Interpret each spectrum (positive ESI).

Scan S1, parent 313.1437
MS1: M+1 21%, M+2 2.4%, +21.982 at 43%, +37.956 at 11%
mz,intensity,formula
91.055,100,C7H7+
149.024,31,C8H5O3+
159.021,9,
215.084,8,
209.081,7,C11H13O4+
191.071,5,C11H11O3+
59.050,3,
275.141,3,
57.071,3,
-> [M+H]+ of C19H20O4; probably Benzyl butyl phthalate, CCCCOC(=O)c1ccccc1C(=O)OCc1ccccc1 or a near isomer. Class: Benzene and substituted derivatives. Retention 21.0 min. Energy setting: 27.5.
Chance of each structure for C19H20O4 [M+H]+: Benzyl butyl phthalate, CCCCOC(=O)c1ccccc1C(=O)OCc1ccccc1: 83%; other: 17%

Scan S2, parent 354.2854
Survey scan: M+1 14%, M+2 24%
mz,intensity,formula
103.076,100,C5H11O2+
90.977,23,
59.050,15,C3H7O+
82.946,14,
87.045,12,C4H7O2+
88.113,9,
119.071,6,C5H11O3+
158.965,5,
80.949,5,
101.097,4,C6H13O+
163.133,2,
97.009,2,
97.006,2,
101.060,2,
-> [M+NH4]+ of C17H36O6; best candidate, uncertain: CCCCOCCOCCOCOCCOCCOCCCC. Retention 21.0 min. Energy setting: 27.5.
Chance of each structure for C17H36O6 [M+NH4]+: CCCCOCCOCCOCOCCOCCOCCCC: 61%; other: 39%

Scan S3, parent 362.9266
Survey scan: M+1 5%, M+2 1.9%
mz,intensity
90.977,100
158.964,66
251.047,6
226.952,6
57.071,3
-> Reads as salt cluster ion (C5H5O10Na6+). Retention 21.0 min. Energy setting: 27.5.

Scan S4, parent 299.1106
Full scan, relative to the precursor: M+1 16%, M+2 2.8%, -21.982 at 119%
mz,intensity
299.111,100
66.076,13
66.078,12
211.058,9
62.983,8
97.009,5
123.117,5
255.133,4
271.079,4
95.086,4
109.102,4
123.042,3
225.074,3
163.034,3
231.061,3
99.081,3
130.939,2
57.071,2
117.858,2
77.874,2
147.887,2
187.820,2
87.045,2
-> Likely formula C12H20O7 ([M+Na]+, ion C12H20NaO7+). Retention 21.1 min. Energy setting: 27.5.

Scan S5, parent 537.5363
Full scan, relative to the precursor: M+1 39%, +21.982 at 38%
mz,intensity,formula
282.280,100,C18H36NO+
281.296,33,C18H37N2+
299.306,28,C18H39N2O+
97.006,5,
299.063,4,
300.064,3,
-> [M+H]+ of C34H68N2O2; probably N-[2-(hexadecanoylamino)ethyl]hexadecanamide, CCCCCCCCCCCCCCCC(=O)NCCNC(=O)CCCCCCCCCCCCCCC or a near isomer. Class: Fatty Acyls. Retention 21.0 min. Energy setting: 27.5.
Chance of each structure for C34H68N2O2 [M+H]+: N-[2-(hexadecanoylamino)ethyl]hexadecanamide, CCCCCCCCCCCCCCCC(=O)NCCNC(=O)CCCCCCCCCCCCCCC: 72%; 2-hexyl-N-[2-(2-hexyldecanoylamino)ethyl]decanamide, CCCCCCCCC(CCCCCC)C(=O)NCCNC(=O)C(CCCCCC)CCCCCCCC: 4%; other: 24%

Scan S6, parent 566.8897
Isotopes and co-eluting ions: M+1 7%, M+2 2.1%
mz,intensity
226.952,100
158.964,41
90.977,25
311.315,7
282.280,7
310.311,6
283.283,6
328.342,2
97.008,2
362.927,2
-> Reads as salt cluster ion (C8O8F12Na5+). Retention 21.1 min. Energy setting: 27.5.

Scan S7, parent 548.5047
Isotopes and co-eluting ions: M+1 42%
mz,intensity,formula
149.060,100,C9H9O2+
107.050,91,C7H7O+
167.071,28,C9H11O3+
163.112,11,C11H15O+
227.128,11,
57.071,9,C4H9+
66.034,7,
71.086,7,C5H11+
205.123,5,C13H17O2+
218.920,5,
216.924,5,
85.102,4,C6H13+
158.965,3,
419.352,3,
219.175,3,
121.065,3,
226.952,3,
80.949,2,
90.977,2,
97.008,2,
-> [M+NH4]+ of C35H62O3; probably Irganox 1076, CCCCCCCCCCCCCCCCCCOC(=O)CCc1cc(C(C)(C)C)c(O)c(C(C)(C)C)c1 or a near isomer. Class: Fatty Acyls. Retention 21.0 min. Energy setting: 27.5.
Chance of each structure for C35H62O3 [M+NH4]+: Irganox 1076, CCCCCCCCCCCCCCCCCCOC(=O)CCc1cc(C(C)(C)C)c(O)c(C(C)(C)C)c1: 83%; other: 17%

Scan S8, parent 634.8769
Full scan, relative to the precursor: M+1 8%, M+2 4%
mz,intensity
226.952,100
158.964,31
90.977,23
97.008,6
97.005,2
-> Likely inorganic or metal-containing ion. Retention 21.0 min. Energy setting: 27.5.

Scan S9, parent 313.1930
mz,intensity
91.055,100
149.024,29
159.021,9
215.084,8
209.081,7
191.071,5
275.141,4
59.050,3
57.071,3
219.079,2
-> Low-mass fragments fit 91.055 C7H7+. Commonly read as 91.055 (benzyl or tropylium), though other structures fit. Ranked ion formulas (unconfirmed): C17H30O3P+ (60% of fragment height). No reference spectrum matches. The spectrum may be mixed. Retention 21.1 min. Energy setting: 27.5.

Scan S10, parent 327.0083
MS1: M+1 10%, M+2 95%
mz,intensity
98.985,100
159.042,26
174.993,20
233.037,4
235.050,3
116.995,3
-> Ion formula probably C9H19Cl3O4P+. Retention 21.0 min. Energy setting: 27.5.

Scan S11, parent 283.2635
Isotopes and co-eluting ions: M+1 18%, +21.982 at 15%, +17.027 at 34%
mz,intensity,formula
283.264,100,C18H35O2+ precursor
95.086,65,C7H11+
109.102,43,C8H13+
81.071,41,C6H9+
89.060,36,
83.086,32,C6H11+
69.071,24,C5H9+
57.071,24,C4H9+
97.102,23,C7H13+
135.117,23,C10H15+
71.086,22,C5H11+
97.007,20,
121.102,19,C9H13+
123.117,19,C9H15+
147.999,18,
133.087,18,
149.133,16,C11H17+
67.055,15,C5H7+
107.086,12,C8H11+
137.133,12,C10H17+
247.243,11,C18H31+ (loss of 2 H2O)
163.149,10,
71.050,10,C4H7O+
85.066,9,C5H9O+
111.117,8,C8H15+
171.024,8,
93.071,8,C7H9+
55.055,8,C4H7+
-> Likely formula C18H34O2 ([M+H]+, ion C18H35O2+). Retention 21.0 min. Energy setting: 27.5.

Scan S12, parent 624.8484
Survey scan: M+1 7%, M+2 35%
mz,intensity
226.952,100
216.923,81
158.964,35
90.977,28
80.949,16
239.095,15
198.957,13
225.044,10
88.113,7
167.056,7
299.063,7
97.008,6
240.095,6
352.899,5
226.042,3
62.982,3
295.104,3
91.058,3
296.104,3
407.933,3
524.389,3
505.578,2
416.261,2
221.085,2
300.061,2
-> Likely inorganic or metal-containing ion. Retention 21.1 min. Energy setting: 27.5.

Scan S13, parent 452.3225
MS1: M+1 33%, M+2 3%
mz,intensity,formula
89.060,100,C4H9O2+
133.086,67,C6H13O3+
163.133,64,C8H19O3+ (piece *OCCOCCOCCCC)
155.071,50,C8H11O3+
145.123,48,C8H17O2+ (piece *CCOCCOCCCC)
239.149,34,C10H23O6+
217.107,25,C10H17O5+
317.196,21,
149.118,15,C7H17O3+
255.159,15,
157.086,14,C8H13O3+
107.071,13,C4H11O3+
177.113,12,C8H17O4+
151.097,11,C6H15O4+
173.081,8,C8H13O4+
261.134,8,
101.097,6,C6H13O+ (piece *CCOCCCC)
57.071,6,C4H9+ (piece *CCCC)
97.009,5,
195.123,5,C8H19O5+
273.169,4,
121.123,4,
103.040,4,
111.045,4,
69.071,4,
69.025,3,
73.065,3,
53.929,3,
-> Likely Bis[2-(2-butoxyethoxy)ethyl] hexandioate, CCCCOCCOCCOC(=O)CCCCC(=O)OCCOCCOCCCC (C22H42O8, [M+NH4]+). Retention 21.0 min. Energy setting: 27.5.
Chance of each structure for C22H42O8 [M+NH4]+: Bis[2-(2-butoxyethoxy)ethyl] hexandioate, CCCCOCCOCCOC(=O)CCCCC(=O)OCCOCCOCCCC: 72%; other: 28%

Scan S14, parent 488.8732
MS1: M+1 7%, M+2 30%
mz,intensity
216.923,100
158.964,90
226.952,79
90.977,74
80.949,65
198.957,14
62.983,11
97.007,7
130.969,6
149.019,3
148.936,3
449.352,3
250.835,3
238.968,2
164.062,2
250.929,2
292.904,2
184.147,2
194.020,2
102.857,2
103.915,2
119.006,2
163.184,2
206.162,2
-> Likely inorganic or metal-containing ion. Retention 21.0 min. Energy setting: 27.5.

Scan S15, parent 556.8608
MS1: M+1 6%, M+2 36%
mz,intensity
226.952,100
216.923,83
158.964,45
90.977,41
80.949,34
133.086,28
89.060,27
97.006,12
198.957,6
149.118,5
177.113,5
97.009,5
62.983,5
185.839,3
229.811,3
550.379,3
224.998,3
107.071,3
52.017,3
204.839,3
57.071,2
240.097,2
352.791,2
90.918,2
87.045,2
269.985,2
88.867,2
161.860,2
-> Likely inorganic or metal-containing ion. Retention 21.0 min. Energy setting: 27.5.

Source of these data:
Organism: Homo sapiens
MS platform: Thermo Q Exactive Orbitrap
Preparation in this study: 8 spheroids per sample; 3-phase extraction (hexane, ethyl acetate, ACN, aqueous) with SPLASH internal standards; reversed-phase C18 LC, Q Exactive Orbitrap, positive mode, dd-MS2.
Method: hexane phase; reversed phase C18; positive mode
Material: Adipocyte spheroids
Extract: hexane phase
Treatment: adipogenic differentiation cocktail
Strain: TERT-hWA
Time: day 0
Dataset: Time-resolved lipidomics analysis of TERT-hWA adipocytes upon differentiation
